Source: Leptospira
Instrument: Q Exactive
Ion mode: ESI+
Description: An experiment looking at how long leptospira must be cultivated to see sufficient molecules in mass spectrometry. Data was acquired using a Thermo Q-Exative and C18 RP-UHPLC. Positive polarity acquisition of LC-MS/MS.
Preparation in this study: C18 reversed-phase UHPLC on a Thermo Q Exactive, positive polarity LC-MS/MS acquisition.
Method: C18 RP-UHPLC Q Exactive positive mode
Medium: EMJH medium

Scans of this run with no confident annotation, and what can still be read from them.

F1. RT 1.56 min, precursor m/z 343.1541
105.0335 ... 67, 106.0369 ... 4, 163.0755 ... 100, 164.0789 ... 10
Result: [M+H]+ of C20H22O5; probably Di(propylene glycol) dibenzoate, CC(COCC(C)OC(=O)c1ccccc1)OC(=O)c1ccccc1 or a near isomer.
Chance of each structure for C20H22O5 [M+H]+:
  0.31 Di(propylene glycol) dibenzoate, CC(COCC(C)OC(=O)c1ccccc1)OC(=O)c1ccccc1
  0.11 2-(2-benzoyloxypropoxy)propyl benzoate, CC(COC(=O)c1ccccc1)OCC(C)OC(=O)c1ccccc1
  0.10 3-(3-benzoyloxypropoxy)propyl benzoate, O=C(OCCCOCCCOC(=O)c1ccccc1)c1ccccc1
  0.09 2-(1-benzoyloxypropan-2-yloxy)propyl benzoate, CC(COC(=O)c1ccccc1)OC(C)COC(=O)c1ccccc1
  0.39 not listed

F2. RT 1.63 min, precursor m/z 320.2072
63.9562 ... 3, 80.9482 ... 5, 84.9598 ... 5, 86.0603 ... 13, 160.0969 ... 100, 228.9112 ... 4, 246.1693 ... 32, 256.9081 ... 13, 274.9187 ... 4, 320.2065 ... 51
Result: By mass alone: 160.0969 C7H14NO3+, 86.0603 C4H8NO+. Ranked ion formulas (unconfirmed): C15H30NO6+ (58% of fragment height). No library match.

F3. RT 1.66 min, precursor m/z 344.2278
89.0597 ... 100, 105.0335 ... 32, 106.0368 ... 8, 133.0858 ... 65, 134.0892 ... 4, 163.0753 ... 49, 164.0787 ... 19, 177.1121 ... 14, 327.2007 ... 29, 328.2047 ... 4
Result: Neutral losses: NH3 to 327.2007. Likely heptaethylene glycol, OCCOCCOCCOCCOCCOCCOCCO (C14H30O8, [M+NH4]+).
Chance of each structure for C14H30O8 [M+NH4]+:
  0.89 heptaethylene glycol, OCCOCCOCCOCCOCCOCCOCCO
  0.11 not listed

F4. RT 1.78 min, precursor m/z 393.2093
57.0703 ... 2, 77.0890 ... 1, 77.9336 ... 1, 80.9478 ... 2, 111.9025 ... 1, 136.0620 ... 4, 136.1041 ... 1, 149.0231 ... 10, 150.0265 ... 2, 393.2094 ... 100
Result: Likely Octaethylene glycol, OCCOCCOCCOCCOCCOCCOCCOCCO (C16H34O9, [M+Na]+). Another ion of the same compound would help confirm this.

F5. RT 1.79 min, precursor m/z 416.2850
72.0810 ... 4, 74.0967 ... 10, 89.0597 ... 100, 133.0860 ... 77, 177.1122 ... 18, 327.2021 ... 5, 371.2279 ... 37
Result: Neutral losses: C2H7N to 371.2279. Assigned ions: 371.2279 C16H35O9+, 133.0860 C6H13O3+, 89.0597 C4H9O2+. C18H42NO9+; most likely C18H38O9 as [M+NH4]+. No structure assigned.
Chance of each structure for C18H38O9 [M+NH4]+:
  0.41 3,6,9,12,15,18,21,24-octaoxahexacosan-1-ol, CCOCCOCCOCCOCCOCCOCCOCCOCCO
  0.59 not listed

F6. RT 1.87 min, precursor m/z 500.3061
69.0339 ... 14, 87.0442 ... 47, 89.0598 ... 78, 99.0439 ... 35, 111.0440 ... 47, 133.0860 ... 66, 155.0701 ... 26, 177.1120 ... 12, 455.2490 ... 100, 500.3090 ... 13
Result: Neutral losses: C2H7N to 455.2490. Main product ions: 455.2490 C20H39O11+, 89.0598 C4H9O2+. Ion formula probably C22H46NO11+.
Chance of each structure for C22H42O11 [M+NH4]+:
  0.12 CCOCCOCCOCCOC1COC2C(OCCOCCOCCOCCO)COC12 (in silico)
  0.88 not listed

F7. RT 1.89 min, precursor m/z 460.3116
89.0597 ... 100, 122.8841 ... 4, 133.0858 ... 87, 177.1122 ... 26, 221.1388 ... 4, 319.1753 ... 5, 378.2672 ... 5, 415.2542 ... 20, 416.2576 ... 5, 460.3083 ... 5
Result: Neutral losses: C2H7N to 415.2542. Tentatively PEG-10EO, CCOCCOCCOCCOCCOCCOCCOCCOCCOCCO (C20H42O10, [M+NH4]+).
Chance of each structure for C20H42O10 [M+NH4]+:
  0.53 PEG-10EO, CCOCCOCCOCCOCCOCCOCCOCCOCCOCCO
  0.47 not listed

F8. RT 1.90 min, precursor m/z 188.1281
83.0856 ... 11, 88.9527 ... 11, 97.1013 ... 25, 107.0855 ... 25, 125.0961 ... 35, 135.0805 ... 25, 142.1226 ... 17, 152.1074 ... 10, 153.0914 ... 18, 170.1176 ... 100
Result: Neutral losses: H2O to 170.1176, H2O + NH3 to 153.0914, 2 H2O to 152.1074, CH2O2 to 142.1226. Assigned ions: 170.1176 C9H16NO2+, 153.0914 C9H13O2+, 135.0805 C9H11O+, 125.0961 C8H13O+, 107.0855 C8H11+, 97.1013 C7H13+. Tentatively 9-amino-9-oxononanoic acid, NC(=O)CCCCCCCC(=O)O (C9H17NO3, [M+H]+). Likely class: Fatty Acyls.
Chance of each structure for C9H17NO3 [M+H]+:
  0.51 9-amino-9-oxononanoic acid, NC(=O)CCCCCCCC(=O)O
  0.07 8-amino-7-oxononanoic acid, CC(N)C(=O)CCCCCC(=O)O
  0.05 8-amino-2-methyl-8-oxooctanoic acid, CC(CCCCCC(N)=O)C(=O)O
  0.37 not listed

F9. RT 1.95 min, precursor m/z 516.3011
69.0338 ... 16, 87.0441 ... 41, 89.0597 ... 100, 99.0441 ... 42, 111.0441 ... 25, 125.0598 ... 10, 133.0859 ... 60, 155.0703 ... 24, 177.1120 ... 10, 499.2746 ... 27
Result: Neutral losses: NH3 to 499.2746. Ion formula probably C22H46NO12+.
Chance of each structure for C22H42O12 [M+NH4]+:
  0.28 OCCOCCOCCOCCOC1COC2C(OCCOCCOCCOCCO)COC12
  0.06 O=C(CCCCC(=O)OCCOCCOCCOCCO)OCCOCCOCCOCCO
  0.03 OCCOCCOCCOCCOCCOC1COC2C(OCCOCCOCCO)COC12 (in silico)
  0.63 not listed

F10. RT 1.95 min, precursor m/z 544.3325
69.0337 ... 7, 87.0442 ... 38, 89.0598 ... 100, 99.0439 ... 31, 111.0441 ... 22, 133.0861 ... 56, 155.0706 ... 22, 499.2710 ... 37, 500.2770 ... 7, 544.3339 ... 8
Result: Ion formula probably C24H50NO12+.

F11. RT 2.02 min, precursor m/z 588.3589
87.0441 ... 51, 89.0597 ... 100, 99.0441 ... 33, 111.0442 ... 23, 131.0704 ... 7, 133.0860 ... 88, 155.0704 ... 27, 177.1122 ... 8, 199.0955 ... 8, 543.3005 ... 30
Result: Neutral losses: C2H7N to 543.3005. C26H54NO13+; most likely C26H50O13 as [M+NH4]+. No structure assigned.

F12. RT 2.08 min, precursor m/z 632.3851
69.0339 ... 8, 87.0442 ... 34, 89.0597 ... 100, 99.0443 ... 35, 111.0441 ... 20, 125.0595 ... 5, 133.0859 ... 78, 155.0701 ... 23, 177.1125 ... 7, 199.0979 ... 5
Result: Fragments: 155.0701 C8H11O3+, 133.0859 C6H13O3+, 111.0441 C6H7O2+, 99.0443 C5H7O2+, 89.0597 C4H9O2+, 87.0442 C4H7O2+. Ion formula probably C28H58NO14+.

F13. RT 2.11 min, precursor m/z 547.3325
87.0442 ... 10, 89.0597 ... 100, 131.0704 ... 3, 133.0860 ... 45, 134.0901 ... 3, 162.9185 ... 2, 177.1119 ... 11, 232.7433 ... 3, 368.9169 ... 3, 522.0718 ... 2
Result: Main product ions: 177.1119 C8H17O4+, 133.0860 C6H13O3+, 89.0597 C4H9O2+, 87.0442 C4H7O2+. Likely dodecaethylene glycol, OCCOCCOCCOCCOCCOCCOCCOCCOCCOCCOCCOCCO (C24H50O13, [M+H]+).
Chance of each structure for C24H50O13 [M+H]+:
  0.84 dodecaethylene glycol, OCCOCCOCCOCCOCCOCCOCCOCCOCCOCCOCCOCCO
  0.16 not listed

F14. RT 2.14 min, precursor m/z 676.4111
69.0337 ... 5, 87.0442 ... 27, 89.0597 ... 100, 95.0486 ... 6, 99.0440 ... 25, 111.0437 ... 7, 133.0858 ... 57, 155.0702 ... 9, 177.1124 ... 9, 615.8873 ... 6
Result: Fragments: 133.0858 C6H13O3+, 89.0597 C4H9O2+, 87.0442 C4H7O2+. Ion formula probably C30H62NO15+.
Chance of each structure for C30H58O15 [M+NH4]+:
  0.12 CCOCCOCCOCCOCCOCCOC1COC2C(OCCOCCOCCOCCOCCOCCO)COC12 (in silico)
  0.88 not listed

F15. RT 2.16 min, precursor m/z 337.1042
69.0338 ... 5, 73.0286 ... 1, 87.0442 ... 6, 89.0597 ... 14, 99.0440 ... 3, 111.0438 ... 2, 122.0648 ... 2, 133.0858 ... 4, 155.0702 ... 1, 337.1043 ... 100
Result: By mass alone: 155.0702 C8H11O3+, 133.0858 C6H13O3+, 111.0438 C6H7O2+, 99.0440 C5H7O2+, 89.0597 C4H9O2+, 87.0442 C4H7O2+, 73.0286 C3H5O2+, 69.0338 C4H5O+. Ranked ion formulas (unconfirmed): C13H22O8P+ (94% of fragment height); C18H18NaO5+ (94% of fragment height); C15H17N2O7+ (94% of fragment height). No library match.

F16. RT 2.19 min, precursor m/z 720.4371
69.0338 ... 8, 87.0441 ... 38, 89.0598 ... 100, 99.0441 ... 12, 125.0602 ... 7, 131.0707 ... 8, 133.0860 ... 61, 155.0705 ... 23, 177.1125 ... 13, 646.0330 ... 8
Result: Ion formula probably C32H66NO16+. The call may need more than this one scan.

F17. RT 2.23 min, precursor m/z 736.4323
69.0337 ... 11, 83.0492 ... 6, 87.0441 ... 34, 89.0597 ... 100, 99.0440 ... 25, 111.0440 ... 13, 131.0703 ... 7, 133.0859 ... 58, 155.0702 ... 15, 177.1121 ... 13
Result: C32H66NO17+; most likely C32H62O17 as [M+NH4]+. No structure assigned.
Chance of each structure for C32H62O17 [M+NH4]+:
  0.12 OCCOCCOCCOCCOCCOCCOCCOC1COC2C(OCCOCCOCCOCCOCCOCCO)COC12 (in silico)
  0.88 not listed

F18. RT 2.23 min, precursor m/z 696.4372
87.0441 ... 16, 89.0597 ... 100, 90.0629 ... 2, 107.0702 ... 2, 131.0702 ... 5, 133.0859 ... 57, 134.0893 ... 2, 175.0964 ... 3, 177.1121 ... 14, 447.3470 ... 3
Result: Likely HO-PEG15-OH, OCCOCCOCCOCCOCCOCCOCCOCCOCCOCCOCCOCCOCCOCCOCCO (C30H62O16, [M+NH4]+).
Chance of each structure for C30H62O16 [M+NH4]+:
  0.89 HO-PEG15-OH, OCCOCCOCCOCCOCCOCCOCCOCCOCCOCCOCCOCCOCCOCCOCCO
  0.11 not listed

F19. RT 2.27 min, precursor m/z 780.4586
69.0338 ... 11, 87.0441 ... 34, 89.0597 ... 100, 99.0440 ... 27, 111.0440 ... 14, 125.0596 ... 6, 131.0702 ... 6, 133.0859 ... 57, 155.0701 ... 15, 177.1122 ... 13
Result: By mass alone: 155.0701 C8H11O3+, 133.0859 C6H13O3+, 131.0702 C6H11O3+, 111.0440 C6H7O2+, 99.0440 C5H7O2+, 89.0597 C4H9O2+, 87.0441 C4H7O2+, 69.0338 C4H5O+. No formula scored well. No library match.

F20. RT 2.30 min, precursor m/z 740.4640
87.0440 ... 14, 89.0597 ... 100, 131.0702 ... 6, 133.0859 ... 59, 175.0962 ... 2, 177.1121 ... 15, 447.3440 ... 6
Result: Peaks explained: 177.1121 C8H17O4+, 133.0859 C6H13O3+, 131.0702 C6H11O3+, 89.0597 C4H9O2+, 87.0440 C4H7O2+. Likely HO-PEG16-OH, OCCOCCOCCOCCOCCOCCOCCOCCOCCOCCOCCOCCOCCOCCOCCOCCO (C32H66O17, [M+NH4]+). Likely class: Organooxygen compounds.
Chance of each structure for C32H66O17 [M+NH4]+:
  0.84 HO-PEG16-OH, OCCOCCOCCOCCOCCOCCOCCOCCOCCOCCOCCOCCOCCOCCOCCOCCO
  0.16 not listed

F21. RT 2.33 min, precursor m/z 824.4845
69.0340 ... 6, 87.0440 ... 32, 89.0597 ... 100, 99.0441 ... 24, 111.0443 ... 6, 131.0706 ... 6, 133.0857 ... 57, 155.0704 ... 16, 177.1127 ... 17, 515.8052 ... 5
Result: Fragment formulas: 133.0857 C6H13O3+, 99.0441 C5H7O2+, 89.0597 C4H9O2+, 87.0440 C4H7O2+. Ion formula probably C36H74NO19+.
Chance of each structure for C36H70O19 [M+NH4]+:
  0.09 OCCOCCOCCOCCOCCOCCOCCOCCOC1COC2C(OCCOCCOCCOCCOCCOCCOCCO)COC12 (in silico)
  0.03 OCCOCCOCCOCCOCCOCCOCCOCCOCCOC1COC2C(OCCOCCOCCOCCOCCOCCO)COC12 (in silico)
  0.88 not listed

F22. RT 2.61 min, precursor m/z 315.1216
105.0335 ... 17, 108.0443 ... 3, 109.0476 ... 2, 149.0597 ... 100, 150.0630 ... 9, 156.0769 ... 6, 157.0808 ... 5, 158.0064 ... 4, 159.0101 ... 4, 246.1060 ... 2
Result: By mass alone: 156.0769 C6H10N3O2+. Ranked ion formulas (unconfirmed): C12H20N4O4P+ (70% of fragment height). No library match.

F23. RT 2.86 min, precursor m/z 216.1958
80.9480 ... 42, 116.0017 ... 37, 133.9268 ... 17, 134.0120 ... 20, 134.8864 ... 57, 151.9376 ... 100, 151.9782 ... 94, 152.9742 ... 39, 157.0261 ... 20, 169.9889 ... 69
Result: The ion is C12H26NO2+. This scan alone may not settle the call. Some main peaks are unassigned, so the spectrum may be mixed.

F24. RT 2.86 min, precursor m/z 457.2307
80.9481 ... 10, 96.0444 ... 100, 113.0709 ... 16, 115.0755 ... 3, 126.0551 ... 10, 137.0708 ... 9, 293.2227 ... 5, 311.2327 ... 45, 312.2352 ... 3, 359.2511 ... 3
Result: By mass alone: 137.0708 C7H9N2O+, 126.0551 C6H8NO2+, 113.0709 C5H9N2O+, 96.0444 C5H6NO+. Ranked ion formulas (unconfirmed): C23H34N2NaO6+ (69% of fragment height). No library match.

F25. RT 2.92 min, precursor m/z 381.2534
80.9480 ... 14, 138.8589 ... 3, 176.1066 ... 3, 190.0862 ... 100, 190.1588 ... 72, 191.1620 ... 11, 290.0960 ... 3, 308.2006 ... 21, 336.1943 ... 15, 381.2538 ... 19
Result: Tentatively CCC(Cc1ccc(C)cc1)(C(=O)c1ccc(N2CCOCC2)cc1)N(C)C (C24H32N2O2, [M+H]+).
Chance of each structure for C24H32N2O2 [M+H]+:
  0.58 CCC(Cc1ccc(C)cc1)(C(=O)c1ccc(N2CCOCC2)cc1)N(C)C
  0.04 CCC(Cc1ccccc1C)(C(=O)c1ccc(N2CCOCC2)cc1)N(C)C
  0.38 not listed

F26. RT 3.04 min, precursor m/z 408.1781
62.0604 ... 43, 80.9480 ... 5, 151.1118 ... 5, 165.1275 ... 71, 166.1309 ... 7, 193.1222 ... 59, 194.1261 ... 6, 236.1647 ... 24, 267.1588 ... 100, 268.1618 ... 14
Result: Neutral losses: C2H8NO4P to 267.1588. By mass alone: 165.1275 C11H17O+, 151.1118 C10H15O+, 62.0604 C2H8NO+. Ranked ion formulas (unconfirmed): C22H27NNaO5+ (78% of fragment height). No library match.

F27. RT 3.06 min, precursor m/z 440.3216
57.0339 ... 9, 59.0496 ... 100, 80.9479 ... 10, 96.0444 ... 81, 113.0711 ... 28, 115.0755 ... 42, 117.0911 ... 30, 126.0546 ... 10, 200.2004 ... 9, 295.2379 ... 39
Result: The ion is C21H46NO8+. Likely class: Organooxygen compounds. This scan alone may not settle the call.

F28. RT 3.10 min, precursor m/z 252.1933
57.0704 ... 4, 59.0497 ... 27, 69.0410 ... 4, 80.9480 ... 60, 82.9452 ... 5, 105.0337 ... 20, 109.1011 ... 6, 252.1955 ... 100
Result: By mass alone: 59.0497 C3H7O+, 57.0704 C4H9+. No formula scored well. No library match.

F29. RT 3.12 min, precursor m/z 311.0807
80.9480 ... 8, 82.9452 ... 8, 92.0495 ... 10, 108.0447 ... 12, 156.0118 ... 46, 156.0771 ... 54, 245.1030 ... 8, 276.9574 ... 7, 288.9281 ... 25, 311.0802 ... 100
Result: Assigned ions: 156.0771 C6H10N3O2+, 156.0118 C6H6NO2S+, 108.0447 C6H6NO+, 92.0495 C6H6N+. Likely Sulfadimethoxine, COc1cc(NS(=O)(=O)c2ccc(N)cc2)nc(OC)n1 (C12H14N4O4S, [M+H]+). Likely class: Benzene and substituted derivatives.
Chance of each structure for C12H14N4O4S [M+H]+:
  0.71 Sulfadimethoxine, COc1cc(NS(=O)(=O)c2ccc(N)cc2)nc(OC)n1
  0.12 Sulfadoxine, COc1ncnc(NS(=O)(=O)c2ccc(N)cc2)c1OC
  0.08 sulphamoprine, COc1cc(OC)nc(NS(=O)(=O)c2ccc(N)cc2)n1
  0.09 not listed

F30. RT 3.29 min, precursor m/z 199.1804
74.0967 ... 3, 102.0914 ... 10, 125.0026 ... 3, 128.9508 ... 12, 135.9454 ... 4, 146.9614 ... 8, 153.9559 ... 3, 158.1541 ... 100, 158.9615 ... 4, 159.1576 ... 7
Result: Ion formula probably C11H23N2O+. Another ion of the same compound would help confirm this.

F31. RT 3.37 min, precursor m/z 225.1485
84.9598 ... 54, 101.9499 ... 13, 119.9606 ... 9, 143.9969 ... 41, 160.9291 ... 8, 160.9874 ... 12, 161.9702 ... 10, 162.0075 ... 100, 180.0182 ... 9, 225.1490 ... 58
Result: Ion formula probably C13H21O3+. The call may need more than this one scan. Some main peaks are unassigned, so the spectrum may be mixed.

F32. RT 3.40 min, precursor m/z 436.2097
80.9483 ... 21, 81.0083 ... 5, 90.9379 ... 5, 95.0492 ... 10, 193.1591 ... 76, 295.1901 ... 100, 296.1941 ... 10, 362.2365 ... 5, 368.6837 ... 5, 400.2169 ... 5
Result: Neutral losses: C2H8NO4P to 295.1901. By mass alone: 95.0492 C6H7O+. No formula scored well. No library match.

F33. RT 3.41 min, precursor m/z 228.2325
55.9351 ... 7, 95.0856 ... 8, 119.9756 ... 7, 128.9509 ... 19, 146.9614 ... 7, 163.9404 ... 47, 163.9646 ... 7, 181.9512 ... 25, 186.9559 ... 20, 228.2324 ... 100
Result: Reads as inorganic or metal-containing ion.

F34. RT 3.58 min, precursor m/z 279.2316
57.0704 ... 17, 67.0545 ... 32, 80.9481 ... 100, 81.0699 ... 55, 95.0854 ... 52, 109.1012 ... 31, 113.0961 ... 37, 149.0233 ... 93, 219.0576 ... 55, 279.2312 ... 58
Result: Fragments: 95.0854 C7H11+, 81.0699 C6H9+. The ion is C18H31O2+.
